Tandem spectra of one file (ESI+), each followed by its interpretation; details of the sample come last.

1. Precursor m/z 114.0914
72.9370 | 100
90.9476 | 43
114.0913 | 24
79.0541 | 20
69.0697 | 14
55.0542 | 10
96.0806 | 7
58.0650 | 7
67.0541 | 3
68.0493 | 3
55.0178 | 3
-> The ion is C6H12NO+. Some main peaks are unassigned, so the spectrum may be mixed. Retention time: 254 s.

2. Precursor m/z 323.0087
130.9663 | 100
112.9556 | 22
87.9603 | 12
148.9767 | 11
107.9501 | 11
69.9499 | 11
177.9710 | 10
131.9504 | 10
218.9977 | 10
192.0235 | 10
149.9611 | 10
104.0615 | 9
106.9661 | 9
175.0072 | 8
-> Reads as inorganic or metal-containing ion. (p = 0.80). Retention time: 251 s.

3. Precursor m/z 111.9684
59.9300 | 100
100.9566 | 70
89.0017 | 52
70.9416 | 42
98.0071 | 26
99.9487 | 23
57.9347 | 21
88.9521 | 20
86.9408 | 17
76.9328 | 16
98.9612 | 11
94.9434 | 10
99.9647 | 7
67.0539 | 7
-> Reads as inorganic or metal-containing ion. (p = 0.80). Retention time: 255 s.

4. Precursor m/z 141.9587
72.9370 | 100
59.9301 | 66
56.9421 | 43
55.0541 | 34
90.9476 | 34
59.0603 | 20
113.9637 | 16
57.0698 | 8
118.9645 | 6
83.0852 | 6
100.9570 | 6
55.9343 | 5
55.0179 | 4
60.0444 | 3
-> Reads as inorganic or metal-containing ion. (p = 0.80). Retention time: 254 s.

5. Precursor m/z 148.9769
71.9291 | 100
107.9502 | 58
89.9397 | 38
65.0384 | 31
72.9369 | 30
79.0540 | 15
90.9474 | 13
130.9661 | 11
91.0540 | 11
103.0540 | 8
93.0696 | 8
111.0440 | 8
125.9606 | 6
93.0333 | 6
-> Reads as inorganic or metal-containing ion. (p = 0.80). Retention time: 258 s.

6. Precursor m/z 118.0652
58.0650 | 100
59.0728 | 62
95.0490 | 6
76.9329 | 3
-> The ion is C8H8N+. Retention time: 250 s.

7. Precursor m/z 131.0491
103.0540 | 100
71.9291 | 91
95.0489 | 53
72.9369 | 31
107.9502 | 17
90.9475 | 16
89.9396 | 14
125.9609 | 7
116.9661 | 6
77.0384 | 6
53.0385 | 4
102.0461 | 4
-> The ion is C9H7O+. Some main peaks are unassigned, so the spectrum may be mixed. Retention time: 251 s.

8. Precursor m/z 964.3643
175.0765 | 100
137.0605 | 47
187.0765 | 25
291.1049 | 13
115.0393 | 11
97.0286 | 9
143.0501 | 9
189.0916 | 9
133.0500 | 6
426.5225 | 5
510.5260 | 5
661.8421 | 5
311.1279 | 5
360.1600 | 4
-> Low-mass fragments fit 115.0393 C5H7O3+, 97.0286 C5H5O2+. Retention time: 250 s.

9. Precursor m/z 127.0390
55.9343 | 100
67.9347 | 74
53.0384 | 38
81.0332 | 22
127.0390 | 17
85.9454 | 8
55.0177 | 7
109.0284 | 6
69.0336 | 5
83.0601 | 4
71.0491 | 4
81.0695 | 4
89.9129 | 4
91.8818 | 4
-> The ion is C6H7O3+. Some main peaks are unassigned, so the spectrum may be mixed. Retention time: 256 s.

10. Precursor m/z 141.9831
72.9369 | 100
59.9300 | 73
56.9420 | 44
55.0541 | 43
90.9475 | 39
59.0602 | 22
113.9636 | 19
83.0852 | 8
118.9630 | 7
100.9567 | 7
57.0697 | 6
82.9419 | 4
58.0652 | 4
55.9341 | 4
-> Reads as inorganic or metal-containing ion. (p = 0.80). Retention time: 254 s.

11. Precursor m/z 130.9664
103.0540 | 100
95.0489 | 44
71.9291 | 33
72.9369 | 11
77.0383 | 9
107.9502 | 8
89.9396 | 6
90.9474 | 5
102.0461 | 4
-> Reads as inorganic or metal-containing ion. A better scan would help confirm this. (p = 0.78). Retention time: 249 s.

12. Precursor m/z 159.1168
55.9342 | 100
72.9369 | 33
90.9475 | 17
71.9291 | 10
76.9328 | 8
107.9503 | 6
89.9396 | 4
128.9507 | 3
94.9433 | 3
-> Reads as inorganic or metal-containing ion. (p = 0.80). Retention time: 265 s.

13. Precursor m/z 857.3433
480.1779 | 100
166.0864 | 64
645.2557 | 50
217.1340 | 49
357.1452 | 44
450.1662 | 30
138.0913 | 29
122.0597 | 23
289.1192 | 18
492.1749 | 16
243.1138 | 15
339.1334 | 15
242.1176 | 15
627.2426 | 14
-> Low-mass fragments fit 166.0864 C9H12NO2+, 138.0913 C8H12NO+, 122.0597 C7H8NO+. Retention time: 259 s.

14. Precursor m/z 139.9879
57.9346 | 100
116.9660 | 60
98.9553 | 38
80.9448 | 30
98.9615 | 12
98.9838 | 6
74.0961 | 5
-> Reads as inorganic or metal-containing ion. (p = 0.80). Retention time: 260 s.

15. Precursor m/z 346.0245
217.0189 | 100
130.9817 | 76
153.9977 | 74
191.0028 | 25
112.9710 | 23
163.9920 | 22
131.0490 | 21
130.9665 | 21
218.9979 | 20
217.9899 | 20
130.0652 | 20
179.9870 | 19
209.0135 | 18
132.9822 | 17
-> Low-mass fragments fit 130.0652 C9H8N+. Possible markers: 130.0652 (indole methylene). Retention time: 250 s.

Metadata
Source: Piper
Acquired on: Orbitrap ID-X
Preparation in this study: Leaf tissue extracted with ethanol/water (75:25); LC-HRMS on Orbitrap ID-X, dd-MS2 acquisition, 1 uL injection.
Extract: ethanol/water 75:25
Method: LC-HRMS Orbitrap ID-X, dd-MS2, 1 uL injection
Material: leaf
Dataset: Piper Plants LC-HRMS Screening
Tags: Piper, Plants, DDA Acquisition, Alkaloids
